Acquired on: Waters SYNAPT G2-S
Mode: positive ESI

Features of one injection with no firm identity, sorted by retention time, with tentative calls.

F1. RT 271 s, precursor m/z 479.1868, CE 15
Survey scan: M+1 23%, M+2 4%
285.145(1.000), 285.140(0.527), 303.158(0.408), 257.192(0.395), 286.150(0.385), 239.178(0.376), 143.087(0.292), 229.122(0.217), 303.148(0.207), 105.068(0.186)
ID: Losses from the precursor: C6H8O6 to 303.158. By mass alone: 143.087 C11H11+. Tentative formulas, best first: C19H31N2O12+ 0.30.

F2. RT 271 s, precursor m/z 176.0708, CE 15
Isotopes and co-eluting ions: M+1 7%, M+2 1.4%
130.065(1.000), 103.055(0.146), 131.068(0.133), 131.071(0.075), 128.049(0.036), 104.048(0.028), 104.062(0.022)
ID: Losses from the precursor: CH2O2 to 130.065. Likely Indole-3-acetic acid, O=C(O)Cc1c[nH]c2ccccc12 (C10H9NO2, [M+H]+). Class: Indoles and derivatives. This scan alone may not settle the call. (p = 0.71).
Possible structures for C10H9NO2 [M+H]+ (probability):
Indole-3-acetic acid, O=C(O)Cc1c[nH]c2ccccc12 71%
none of these 29%

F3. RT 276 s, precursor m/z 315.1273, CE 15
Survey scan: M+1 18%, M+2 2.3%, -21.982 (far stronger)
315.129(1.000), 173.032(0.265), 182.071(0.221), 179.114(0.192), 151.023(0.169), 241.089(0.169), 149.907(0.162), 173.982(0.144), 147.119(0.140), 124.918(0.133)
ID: Unknown.

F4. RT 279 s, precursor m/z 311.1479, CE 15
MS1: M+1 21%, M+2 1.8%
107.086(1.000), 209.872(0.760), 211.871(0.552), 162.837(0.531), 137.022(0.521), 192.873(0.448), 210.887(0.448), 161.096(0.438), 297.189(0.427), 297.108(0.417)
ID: Tentative composition C16H23O6+. This scan alone may not settle the call. Much of the strong signal is not assigned to this ion.

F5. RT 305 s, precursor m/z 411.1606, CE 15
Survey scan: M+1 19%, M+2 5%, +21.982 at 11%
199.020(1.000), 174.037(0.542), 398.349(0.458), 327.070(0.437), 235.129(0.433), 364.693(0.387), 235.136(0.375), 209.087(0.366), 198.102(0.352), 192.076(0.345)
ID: Losses from the precursor: C6H8O6 to 235.129.

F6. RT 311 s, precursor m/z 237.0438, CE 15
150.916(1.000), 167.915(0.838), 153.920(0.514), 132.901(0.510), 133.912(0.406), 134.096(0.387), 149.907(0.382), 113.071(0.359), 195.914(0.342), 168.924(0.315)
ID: Unassigned. The spectrum may be mixed.

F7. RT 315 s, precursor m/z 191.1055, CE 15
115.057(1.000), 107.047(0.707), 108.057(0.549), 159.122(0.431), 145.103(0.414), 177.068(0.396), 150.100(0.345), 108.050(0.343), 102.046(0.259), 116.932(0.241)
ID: Ion formula C12H15O2+; adduct and structure open. This scan alone may not settle the call. Much of the strong signal is not assigned to this ion. The spectrum may be mixed.

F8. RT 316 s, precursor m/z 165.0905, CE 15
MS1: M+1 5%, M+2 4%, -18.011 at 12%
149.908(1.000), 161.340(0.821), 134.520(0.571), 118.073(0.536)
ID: Tentative composition C10H13O2+. This scan alone may not settle the call. Much of the strong signal is not assigned to this ion.

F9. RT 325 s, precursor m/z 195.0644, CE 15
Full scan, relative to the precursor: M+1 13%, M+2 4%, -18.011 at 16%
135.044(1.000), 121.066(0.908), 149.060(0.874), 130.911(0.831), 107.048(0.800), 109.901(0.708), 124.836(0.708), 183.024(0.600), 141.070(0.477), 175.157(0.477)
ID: Losses from the precursor: CH2O2 to 149.060, C2H4O2 to 135.044. Assigned ions: 135.044 C8H7O2+, 121.066 C8H9O+. Tentative composition C10H11O4+. Much of the strong signal is not assigned to this ion.

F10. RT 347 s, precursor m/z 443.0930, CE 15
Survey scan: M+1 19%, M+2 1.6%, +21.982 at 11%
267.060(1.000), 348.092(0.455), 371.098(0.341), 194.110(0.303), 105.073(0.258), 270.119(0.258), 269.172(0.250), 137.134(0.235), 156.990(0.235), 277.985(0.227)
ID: Losses from the precursor: C6H8O6 to 267.060. By mass alone: 137.134 C10H17+.

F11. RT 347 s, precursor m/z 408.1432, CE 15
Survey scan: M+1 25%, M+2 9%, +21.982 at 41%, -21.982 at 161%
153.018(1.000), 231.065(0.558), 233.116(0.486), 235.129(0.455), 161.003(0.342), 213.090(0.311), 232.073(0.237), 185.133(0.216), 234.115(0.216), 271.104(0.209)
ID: Not annotated.

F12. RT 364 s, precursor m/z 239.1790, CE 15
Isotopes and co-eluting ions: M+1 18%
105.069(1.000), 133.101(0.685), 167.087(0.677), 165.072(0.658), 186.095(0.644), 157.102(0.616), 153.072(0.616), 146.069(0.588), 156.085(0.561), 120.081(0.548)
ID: Tentative formulas, best first: C18H23+ 0.68. Assuming C18H23+: main product ions: 133.101 C10H13+, 105.069 C8H9+.

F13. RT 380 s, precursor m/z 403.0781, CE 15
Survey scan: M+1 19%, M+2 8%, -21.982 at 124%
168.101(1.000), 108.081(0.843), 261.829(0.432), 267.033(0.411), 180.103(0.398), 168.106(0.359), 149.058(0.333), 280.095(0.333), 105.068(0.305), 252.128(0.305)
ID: By mass alone: 108.081 C7H10N+.

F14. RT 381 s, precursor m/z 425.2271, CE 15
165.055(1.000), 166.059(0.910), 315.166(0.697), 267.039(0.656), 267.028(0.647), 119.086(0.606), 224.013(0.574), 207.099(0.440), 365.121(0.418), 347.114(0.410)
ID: By mass alone: 119.086 C9H11+. The spectrum may be mixed.

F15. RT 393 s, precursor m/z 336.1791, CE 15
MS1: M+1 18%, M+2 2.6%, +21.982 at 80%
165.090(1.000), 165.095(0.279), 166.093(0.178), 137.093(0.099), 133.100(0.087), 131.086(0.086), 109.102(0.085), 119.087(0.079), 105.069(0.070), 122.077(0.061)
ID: By mass alone: 131.086 C10H11+, 119.087 C9H11+, 109.102 C8H13+.

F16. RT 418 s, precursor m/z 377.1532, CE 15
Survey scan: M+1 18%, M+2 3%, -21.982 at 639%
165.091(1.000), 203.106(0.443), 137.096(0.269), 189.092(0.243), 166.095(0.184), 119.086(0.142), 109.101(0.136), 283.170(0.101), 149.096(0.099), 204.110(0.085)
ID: By mass alone: 119.086 C9H11+, 109.101 C8H13+.

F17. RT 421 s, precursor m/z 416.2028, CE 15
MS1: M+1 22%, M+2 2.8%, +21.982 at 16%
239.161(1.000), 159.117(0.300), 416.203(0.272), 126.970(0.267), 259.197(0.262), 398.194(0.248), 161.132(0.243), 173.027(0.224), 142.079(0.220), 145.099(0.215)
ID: Losses from the precursor: H2O to 398.194. By mass alone: 159.117 C12H15+.

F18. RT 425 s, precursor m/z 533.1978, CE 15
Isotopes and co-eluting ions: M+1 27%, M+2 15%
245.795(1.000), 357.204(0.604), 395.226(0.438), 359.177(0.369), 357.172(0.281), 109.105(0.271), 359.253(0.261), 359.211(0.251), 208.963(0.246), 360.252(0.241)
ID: Tentative composition C25H34NaO11+. This scan alone may not settle the call. Much of the strong signal is not assigned to this ion.

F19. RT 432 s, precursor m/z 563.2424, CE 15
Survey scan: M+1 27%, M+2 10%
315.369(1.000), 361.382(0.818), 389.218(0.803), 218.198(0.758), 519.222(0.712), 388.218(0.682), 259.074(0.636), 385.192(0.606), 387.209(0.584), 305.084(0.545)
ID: Losses from the precursor: C6H8O6 to 387.209. Ion formula C27H40NaO11+; adduct and structure open. This scan alone may not settle the call. Much of the strong signal is not assigned to this ion.

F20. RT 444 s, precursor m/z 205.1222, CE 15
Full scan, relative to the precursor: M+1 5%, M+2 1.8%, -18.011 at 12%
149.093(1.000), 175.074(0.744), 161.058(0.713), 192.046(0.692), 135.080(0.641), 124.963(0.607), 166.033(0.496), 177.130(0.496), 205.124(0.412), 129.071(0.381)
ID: Tentative composition C13H17O2+. Much of the strong signal is not assigned to this ion.

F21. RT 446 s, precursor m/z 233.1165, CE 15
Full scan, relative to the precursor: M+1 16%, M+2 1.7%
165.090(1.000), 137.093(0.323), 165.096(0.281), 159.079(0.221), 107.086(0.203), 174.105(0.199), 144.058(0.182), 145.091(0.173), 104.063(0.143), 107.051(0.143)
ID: Assigned ions: 165.090 C10H13O2+, 159.079 C11H11O+. Tentative composition C14H17O3+. (p = 0.66).
Possible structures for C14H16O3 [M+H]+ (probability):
fraxinellone, CC1=C2C(=O)OC(c3ccoc3)C2(C)CCC1 19%
none of these 81%

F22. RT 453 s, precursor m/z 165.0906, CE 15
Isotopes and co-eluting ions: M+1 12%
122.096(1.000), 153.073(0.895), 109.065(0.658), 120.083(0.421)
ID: Tentative composition C10H13O2+. Possibly formed in the source. Much of the strong signal is not assigned to this ion.

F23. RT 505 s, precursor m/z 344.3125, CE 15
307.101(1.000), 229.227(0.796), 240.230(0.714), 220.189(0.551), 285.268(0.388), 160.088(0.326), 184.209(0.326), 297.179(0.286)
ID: Tentative composition C20H42NO3+. This scan alone may not settle the call. Much of the strong signal is not assigned to this ion. The spectrum may be mixed.

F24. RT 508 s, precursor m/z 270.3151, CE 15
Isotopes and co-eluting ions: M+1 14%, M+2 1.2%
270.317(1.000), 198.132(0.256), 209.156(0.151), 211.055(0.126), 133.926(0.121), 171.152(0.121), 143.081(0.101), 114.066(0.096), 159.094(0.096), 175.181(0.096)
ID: Tentative composition C18H40N+. This scan alone may not settle the call.

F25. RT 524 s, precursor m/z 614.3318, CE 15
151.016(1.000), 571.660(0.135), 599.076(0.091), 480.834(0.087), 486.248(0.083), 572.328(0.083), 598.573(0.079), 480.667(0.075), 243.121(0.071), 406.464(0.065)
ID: Tentative formulas, best first: C27H53NO12P+ 0.13. The spectrum may be mixed.

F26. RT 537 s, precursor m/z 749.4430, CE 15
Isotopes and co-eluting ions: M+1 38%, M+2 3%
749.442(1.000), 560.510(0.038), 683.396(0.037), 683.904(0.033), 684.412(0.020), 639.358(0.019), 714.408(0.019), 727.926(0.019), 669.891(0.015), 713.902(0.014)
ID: Losses from the precursor: H2O + NH3 to 714.408.

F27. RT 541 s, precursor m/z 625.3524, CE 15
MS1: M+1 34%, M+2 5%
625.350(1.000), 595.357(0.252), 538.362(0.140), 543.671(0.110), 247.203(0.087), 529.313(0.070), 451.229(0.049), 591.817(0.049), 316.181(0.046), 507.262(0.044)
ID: Unknown.

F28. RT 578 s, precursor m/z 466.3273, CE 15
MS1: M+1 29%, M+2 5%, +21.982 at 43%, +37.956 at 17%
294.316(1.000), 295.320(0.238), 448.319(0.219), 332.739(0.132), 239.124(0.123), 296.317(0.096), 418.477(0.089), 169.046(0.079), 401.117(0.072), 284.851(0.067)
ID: Losses from the precursor: H2O to 448.319. Tentatively the lipid LPE O-18:1 (C23H48NO6P, [M+H]+). (p = 0.57)

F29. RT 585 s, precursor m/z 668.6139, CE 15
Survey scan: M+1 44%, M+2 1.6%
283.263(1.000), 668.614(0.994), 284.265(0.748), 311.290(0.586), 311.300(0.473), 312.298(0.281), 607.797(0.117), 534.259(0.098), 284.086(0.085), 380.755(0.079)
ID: Tentative composition C41H82NO5+. This scan alone may not settle the call. Much of the strong signal is not assigned to this ion.

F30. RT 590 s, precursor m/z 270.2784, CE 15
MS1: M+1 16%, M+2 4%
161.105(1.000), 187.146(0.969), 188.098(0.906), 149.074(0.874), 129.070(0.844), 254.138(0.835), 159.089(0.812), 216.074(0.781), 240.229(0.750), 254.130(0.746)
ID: Ion formula C17H36NO+; adduct and structure open. This scan alone may not settle the call. Much of the strong signal is not assigned to this ion.

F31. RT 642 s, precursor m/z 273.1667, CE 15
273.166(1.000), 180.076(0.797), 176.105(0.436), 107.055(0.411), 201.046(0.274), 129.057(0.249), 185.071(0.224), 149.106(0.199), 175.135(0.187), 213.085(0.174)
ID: No annotation. The spectrum may be mixed.

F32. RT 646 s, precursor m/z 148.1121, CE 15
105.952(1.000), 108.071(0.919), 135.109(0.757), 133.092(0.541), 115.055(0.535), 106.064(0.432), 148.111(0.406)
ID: Tentative composition C10H14N+. Much of the strong signal is not assigned to this ion. The spectrum may be mixed.

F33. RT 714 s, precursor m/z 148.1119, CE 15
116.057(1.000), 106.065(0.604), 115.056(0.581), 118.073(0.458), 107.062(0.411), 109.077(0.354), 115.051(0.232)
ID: Losses from the precursor: C3H6 to 106.065. The spectrum may be mixed.

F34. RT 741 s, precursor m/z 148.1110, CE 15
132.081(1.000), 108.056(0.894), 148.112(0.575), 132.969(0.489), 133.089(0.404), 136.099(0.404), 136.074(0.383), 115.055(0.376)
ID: Tentative composition C10H14N+. This scan alone may not settle the call. Much of the strong signal is not assigned to this ion. The spectrum may be mixed.
